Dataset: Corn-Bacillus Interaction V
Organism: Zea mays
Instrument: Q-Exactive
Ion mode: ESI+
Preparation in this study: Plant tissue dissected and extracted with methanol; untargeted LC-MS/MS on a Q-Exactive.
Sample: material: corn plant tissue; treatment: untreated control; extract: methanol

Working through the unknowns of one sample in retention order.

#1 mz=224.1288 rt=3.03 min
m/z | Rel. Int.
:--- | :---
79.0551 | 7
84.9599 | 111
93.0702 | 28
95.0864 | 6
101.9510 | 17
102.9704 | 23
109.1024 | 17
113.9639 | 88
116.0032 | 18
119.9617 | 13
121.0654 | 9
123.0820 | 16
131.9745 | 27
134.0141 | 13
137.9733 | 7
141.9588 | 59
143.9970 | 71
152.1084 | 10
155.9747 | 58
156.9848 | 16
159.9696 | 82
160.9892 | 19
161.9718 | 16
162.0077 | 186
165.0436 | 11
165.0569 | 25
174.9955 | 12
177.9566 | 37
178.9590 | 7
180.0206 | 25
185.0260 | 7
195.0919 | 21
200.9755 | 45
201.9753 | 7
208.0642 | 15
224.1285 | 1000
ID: Ion formula probably C12H18NO3+. The call may need more than this one scan.

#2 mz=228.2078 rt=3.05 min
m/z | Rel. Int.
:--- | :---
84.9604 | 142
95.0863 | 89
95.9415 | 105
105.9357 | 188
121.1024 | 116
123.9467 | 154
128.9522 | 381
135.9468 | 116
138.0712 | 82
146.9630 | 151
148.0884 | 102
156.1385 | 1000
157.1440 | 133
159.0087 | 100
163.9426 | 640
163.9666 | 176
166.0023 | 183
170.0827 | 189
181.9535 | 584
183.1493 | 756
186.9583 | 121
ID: Losses from the precursor: C2H7N to 183.1493. Ion formula probably C12H26N3O+. This scan alone may not settle the call.

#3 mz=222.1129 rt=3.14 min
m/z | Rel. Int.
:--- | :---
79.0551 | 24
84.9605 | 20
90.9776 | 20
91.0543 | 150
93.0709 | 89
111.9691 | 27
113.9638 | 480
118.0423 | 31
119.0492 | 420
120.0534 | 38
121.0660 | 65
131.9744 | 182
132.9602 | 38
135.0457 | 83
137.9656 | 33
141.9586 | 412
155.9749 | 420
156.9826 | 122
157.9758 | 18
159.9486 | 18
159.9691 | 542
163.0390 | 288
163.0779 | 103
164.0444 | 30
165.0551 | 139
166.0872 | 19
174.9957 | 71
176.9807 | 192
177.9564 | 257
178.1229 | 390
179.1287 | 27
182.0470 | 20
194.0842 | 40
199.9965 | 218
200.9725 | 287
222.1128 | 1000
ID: Losses from the precursor: CO2 to 178.1229, C3H9N to 163.0390, C5H7NO3 to 93.0709. Ion formula probably C12H16NO3+. Much of the strong signal is not assigned to this ion.

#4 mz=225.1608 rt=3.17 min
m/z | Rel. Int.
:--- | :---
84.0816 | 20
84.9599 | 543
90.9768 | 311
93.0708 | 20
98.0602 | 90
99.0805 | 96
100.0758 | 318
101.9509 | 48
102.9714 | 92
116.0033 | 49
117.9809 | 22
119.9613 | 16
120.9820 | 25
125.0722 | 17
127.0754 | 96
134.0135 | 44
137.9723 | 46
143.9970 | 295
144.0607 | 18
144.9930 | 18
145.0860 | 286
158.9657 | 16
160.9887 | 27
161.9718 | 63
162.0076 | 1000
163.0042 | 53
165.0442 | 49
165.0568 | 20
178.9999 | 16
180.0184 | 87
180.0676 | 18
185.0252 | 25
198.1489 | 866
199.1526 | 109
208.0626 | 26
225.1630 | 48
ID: Ion formula probably C15H22Na+. This ion alone may not settle the call. Much of the strong signal is not assigned to this ion.

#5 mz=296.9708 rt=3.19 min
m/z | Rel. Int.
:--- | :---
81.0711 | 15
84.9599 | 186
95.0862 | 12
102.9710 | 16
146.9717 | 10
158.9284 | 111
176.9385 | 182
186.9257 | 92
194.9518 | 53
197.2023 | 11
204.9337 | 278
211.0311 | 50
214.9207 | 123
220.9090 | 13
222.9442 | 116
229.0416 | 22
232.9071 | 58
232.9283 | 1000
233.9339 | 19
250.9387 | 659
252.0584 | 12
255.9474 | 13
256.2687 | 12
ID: Likely inorganic or metal-containing ion.

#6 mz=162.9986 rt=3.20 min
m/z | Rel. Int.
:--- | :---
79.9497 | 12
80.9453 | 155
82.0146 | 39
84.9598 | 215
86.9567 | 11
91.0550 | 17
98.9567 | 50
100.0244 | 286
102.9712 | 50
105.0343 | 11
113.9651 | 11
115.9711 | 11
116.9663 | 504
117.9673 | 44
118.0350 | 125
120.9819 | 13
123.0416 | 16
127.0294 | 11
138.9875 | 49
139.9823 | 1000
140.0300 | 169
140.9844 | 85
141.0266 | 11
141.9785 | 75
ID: Likely inorganic or metal-containing ion.

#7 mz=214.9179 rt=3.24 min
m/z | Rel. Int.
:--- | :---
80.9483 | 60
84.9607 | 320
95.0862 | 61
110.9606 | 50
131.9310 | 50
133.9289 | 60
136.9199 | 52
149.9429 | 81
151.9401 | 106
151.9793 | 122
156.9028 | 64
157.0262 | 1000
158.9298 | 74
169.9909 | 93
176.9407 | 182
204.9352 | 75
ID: Likely inorganic or metal-containing ion.

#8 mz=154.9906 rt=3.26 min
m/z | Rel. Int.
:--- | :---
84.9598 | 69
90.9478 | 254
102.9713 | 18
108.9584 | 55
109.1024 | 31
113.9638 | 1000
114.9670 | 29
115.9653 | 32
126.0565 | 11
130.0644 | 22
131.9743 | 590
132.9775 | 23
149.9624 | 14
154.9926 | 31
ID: Likely inorganic or metal-containing ion.

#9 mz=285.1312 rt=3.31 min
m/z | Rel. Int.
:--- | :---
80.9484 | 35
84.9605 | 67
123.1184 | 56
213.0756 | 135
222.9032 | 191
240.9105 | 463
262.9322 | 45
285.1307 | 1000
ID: Likely inorganic or metal-containing ion.

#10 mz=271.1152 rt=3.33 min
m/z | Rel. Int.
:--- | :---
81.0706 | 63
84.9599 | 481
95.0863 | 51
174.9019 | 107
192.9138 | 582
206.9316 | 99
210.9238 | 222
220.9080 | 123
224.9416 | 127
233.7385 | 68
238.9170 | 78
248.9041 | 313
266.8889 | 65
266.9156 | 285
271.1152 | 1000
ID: Likely inorganic or metal-containing ion.

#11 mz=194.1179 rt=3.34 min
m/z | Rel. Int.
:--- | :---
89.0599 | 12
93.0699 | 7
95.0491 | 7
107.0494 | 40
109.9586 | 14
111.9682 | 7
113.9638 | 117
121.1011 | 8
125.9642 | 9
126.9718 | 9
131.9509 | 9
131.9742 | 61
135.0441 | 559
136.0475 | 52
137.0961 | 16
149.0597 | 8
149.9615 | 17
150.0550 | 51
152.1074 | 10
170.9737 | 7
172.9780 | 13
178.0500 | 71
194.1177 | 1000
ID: Losses from the precursor: C3H9N to 135.0441. Ion formula probably C11H16NO2+.

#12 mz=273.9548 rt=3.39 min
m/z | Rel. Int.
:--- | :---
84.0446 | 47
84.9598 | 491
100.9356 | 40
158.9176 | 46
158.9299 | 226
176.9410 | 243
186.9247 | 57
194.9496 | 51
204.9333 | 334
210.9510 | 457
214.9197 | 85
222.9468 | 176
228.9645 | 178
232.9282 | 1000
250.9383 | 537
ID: Likely inorganic or metal-containing ion.

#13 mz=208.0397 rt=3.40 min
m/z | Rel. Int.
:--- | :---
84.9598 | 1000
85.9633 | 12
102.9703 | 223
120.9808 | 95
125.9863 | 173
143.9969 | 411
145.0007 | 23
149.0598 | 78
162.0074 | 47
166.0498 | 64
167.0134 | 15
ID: Reads as calcium adduct ion (CaC7H10N3O2+).

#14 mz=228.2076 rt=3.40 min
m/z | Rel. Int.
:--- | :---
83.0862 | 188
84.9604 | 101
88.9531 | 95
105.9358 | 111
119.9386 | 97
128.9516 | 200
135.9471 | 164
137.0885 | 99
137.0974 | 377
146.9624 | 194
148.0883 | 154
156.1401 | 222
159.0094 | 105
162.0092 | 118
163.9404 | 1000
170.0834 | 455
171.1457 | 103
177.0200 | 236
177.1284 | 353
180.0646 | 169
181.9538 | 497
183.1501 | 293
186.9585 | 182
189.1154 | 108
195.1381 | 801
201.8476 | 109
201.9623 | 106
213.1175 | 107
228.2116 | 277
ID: Losses from the precursor: C2H7N to 183.1501. Ion formula probably C12H26N3O+. The call may need more than this one scan.

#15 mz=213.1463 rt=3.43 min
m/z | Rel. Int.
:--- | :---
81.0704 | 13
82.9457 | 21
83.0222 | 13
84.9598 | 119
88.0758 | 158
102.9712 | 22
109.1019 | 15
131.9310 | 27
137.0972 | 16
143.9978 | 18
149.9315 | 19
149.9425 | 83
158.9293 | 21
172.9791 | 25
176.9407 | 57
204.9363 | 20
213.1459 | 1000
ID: No annotation.
